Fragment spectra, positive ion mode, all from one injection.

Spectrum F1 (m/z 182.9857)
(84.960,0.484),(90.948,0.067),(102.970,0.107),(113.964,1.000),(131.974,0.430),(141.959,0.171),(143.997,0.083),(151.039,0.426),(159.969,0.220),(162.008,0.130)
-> Likely inorganic or metal-containing ion. Observed at 219 s.

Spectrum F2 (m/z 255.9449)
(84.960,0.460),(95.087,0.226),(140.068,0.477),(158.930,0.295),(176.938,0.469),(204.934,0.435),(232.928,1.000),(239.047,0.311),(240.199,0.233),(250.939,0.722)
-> Likely inorganic or metal-containing ion. Observed at 208 s.

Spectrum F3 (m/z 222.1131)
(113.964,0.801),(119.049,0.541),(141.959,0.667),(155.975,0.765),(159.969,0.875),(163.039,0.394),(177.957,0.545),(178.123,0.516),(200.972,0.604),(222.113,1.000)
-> Best ion formula, uncertain: C12H16NO3+. This scan alone may not settle the call. Some main peaks are unassigned, so the spectrum may be mixed. Observed at 217 s.

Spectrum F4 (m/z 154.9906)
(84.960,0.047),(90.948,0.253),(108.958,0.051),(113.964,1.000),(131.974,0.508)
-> Likely inorganic or metal-containing ion. Observed at 224 s.

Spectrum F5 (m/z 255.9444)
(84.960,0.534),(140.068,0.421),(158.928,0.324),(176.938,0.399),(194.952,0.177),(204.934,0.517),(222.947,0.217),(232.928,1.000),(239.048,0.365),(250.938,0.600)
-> Likely inorganic or metal-containing ion. Observed at 224 s.

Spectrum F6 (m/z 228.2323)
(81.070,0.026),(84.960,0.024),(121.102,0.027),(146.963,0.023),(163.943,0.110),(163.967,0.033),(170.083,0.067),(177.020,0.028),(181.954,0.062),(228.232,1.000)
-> Best ion formula, uncertain: C14H30NO+. This scan alone may not settle the call. Observed at 218 s.

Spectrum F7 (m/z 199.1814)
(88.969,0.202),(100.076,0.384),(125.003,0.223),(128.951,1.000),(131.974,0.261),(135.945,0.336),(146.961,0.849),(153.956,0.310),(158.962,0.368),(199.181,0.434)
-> Best ion formula, uncertain: C11H23N2O+. This spectrum alone may not be enough to confirm it. Some main peaks are unassigned, so the spectrum may be mixed. Observed at 216 s.

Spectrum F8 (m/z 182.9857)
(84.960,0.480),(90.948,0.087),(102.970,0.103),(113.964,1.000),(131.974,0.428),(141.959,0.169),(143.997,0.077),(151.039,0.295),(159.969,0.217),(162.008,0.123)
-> Likely inorganic or metal-containing ion. Observed at 224 s.

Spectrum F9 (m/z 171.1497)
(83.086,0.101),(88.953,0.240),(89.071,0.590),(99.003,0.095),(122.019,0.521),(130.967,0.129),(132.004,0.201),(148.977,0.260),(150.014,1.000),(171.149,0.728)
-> Best ion formula, uncertain: C9H19N2O+. This spectrum alone may not be enough to confirm it. Some main peaks are unassigned, so the spectrum may be mixed. Observed at 222 s.

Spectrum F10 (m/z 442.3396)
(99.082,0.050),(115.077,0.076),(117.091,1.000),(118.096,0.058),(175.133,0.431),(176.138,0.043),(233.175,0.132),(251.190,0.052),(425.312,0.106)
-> [M+NH4]+ of C21H44O8, probably PPG (7), CC(O)COC(C)COC(C)COC(C)COC(C)COC(C)COC(C)CO. Observed at 208 s.
Possible structures for C21H44O8 [M+NH4]+ (probability): PPG (7), CC(O)COC(C)COC(C)COC(C)COC(C)COC(C)COC(C)CO, p=75%; CC(O)COCC(C)OCC(C)OCC(C)OCC(C)OCC(C)OCC(C)O, p=4%; something else, p=21%

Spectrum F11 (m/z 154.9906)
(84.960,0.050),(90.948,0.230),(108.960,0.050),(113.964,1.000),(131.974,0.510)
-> Likely inorganic or metal-containing ion. Observed at 212 s.

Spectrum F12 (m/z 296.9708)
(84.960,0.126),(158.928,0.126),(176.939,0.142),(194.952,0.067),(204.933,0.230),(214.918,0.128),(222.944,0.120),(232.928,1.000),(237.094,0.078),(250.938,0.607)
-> Likely inorganic or metal-containing ion. Observed at 216 s.

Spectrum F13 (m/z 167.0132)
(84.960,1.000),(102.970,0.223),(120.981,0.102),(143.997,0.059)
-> Likely inorganic or metal-containing ion. Observed at 213 s.

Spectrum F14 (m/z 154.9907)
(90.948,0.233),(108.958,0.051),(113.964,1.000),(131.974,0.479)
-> Likely inorganic or metal-containing ion. Observed at 206 s.

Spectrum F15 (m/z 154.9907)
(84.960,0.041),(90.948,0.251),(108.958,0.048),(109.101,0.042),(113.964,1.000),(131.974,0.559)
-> Likely inorganic or metal-containing ion. Observed at 217 s.

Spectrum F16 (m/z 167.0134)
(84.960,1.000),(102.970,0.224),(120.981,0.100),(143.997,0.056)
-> Likely inorganic or metal-containing ion. Observed at 207 s.

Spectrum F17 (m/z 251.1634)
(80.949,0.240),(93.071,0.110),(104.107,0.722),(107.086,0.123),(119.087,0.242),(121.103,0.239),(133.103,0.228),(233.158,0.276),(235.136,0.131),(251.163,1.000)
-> Best ion formula, uncertain: C15H23O3+. This scan alone may not settle the call. Observed at 210 s.

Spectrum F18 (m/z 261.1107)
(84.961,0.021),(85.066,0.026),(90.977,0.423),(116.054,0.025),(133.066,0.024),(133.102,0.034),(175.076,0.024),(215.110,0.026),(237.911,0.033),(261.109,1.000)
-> Likely inorganic or metal-containing ion. Observed at 218 s.

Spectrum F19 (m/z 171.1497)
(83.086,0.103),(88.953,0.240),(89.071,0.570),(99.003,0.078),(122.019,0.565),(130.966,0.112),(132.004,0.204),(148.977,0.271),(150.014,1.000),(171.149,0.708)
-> Best ion formula, uncertain: C9H19N2O+. This spectrum alone may not be enough to confirm it. Some main peaks are unassigned, so the spectrum may be mixed. Observed at 216 s.

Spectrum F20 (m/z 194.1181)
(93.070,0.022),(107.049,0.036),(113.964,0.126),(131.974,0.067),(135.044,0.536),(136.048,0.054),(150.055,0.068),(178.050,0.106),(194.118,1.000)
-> Ion C11H16NO2+, likely [M+H]+ of C11H15NO2; structure open. Observed at 225 s.

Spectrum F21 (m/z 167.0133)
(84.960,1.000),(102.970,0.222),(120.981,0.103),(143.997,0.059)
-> Likely inorganic or metal-containing ion. Observed at 224 s.

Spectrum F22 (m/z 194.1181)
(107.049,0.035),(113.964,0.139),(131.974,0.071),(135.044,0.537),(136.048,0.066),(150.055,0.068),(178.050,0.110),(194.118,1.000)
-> Ion C11H16NO2+, likely [M+H]+ of C11H15NO2; structure open. Observed at 219 s.

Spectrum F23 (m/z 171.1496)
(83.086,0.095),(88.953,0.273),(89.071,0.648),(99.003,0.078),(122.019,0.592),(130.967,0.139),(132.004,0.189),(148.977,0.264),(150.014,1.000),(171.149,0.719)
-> Best ion formula, uncertain: C9H19N2O+. This spectrum alone may not be enough to confirm it. Some main peaks are unassigned, so the spectrum may be mixed. Observed at 211 s.

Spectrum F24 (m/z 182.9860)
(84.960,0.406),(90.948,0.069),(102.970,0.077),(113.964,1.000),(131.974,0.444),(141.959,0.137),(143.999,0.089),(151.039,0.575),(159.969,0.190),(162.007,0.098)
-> Likely inorganic or metal-containing ion. Observed at 207 s.

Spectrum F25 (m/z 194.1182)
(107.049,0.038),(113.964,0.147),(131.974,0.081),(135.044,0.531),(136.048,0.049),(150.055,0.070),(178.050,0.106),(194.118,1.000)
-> Ion C11H16NO2+, likely [M+H]+ of C11H15NO2; structure open. Observed at 208 s.

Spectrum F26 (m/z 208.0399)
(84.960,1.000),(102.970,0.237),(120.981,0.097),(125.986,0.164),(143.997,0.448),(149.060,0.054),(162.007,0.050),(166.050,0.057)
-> Probably not a sample metabolite as such: calcium adduct ion, CaC7H10N3O2+. Observed at 224 s.

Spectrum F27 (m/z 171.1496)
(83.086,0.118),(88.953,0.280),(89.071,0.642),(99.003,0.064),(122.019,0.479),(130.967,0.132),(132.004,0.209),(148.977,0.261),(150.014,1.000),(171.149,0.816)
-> Best ion formula, uncertain: C9H19N2O+. This spectrum alone may not be enough to confirm it. Some main peaks are unassigned, so the spectrum may be mixed. Observed at 228 s.

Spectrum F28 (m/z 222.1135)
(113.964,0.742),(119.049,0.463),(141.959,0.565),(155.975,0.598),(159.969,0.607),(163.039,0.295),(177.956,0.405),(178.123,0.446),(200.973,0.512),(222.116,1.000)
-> Neutral losses: CO2 to 178.123, C3H9N to 163.039. Observed at 206 s.

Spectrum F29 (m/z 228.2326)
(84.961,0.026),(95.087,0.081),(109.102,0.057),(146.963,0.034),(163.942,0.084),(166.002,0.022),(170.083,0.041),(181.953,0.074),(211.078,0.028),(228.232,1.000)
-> Best ion formula, uncertain: C14H30NO+. Observed at 227 s.

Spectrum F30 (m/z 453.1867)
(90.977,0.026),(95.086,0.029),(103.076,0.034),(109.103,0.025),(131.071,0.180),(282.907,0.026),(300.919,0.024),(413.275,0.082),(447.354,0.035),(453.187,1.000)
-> The ion is C24H30NaO7+. Another ion of the same compound would help confirm this. Observed at 225 s.

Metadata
Organism: Zea mays with Bacillus subtilis
MS platform: Q-Exactive
Preparation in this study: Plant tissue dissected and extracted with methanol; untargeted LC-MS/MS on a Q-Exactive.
Material: corn plant tissue
Treatment: Bacillus subtilis inoculation
Extract: methanol
Project: Corn-Bacillus Interaction V
MassIVE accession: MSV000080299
